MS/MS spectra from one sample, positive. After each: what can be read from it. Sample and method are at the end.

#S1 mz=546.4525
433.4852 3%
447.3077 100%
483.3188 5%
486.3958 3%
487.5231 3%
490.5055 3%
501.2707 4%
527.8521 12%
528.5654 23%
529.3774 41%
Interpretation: Ion formula probably C34H60NO4+. A better scan would help confirm this. Some main peaks are unassigned, so the spectrum may be mixed. It comes off at 3981 s.

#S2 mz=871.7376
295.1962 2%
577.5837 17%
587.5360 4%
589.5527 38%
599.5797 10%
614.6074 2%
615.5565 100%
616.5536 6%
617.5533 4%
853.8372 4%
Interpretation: Likely formula C53H100O7 ([M+Na]+, ion C53H100NaO7+). A better scan would help confirm this. It comes off at 3977 s.
Assigned peaks: 615.5565: C37H75O6+ | 599.5797: C41H75O2+ | 589.5527: C37H74NaO3+ | 587.5360: C37H72NaO3+

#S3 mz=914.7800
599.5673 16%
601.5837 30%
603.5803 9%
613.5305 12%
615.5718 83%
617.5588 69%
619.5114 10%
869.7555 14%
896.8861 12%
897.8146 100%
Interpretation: Ion formula probably C55H105NNaO7+. Another ion of the same compound would help confirm this. It comes off at 3975 s.
Assigned peaks: 869.7555: C54H102NaO6+ loss of CH3NO | 599.5673: C40H73NO2+•

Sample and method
Species: Mus musculus
Mass spectrometer: LTQ Orbitrap Velos
Preparation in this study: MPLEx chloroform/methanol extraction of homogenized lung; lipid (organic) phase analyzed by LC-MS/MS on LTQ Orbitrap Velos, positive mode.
Material: lung
Time: 1 days
Method: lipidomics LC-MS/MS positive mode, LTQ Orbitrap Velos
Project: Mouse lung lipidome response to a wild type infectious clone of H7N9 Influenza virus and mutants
Keywords: omics, lipidomics, H7N9
MassIVE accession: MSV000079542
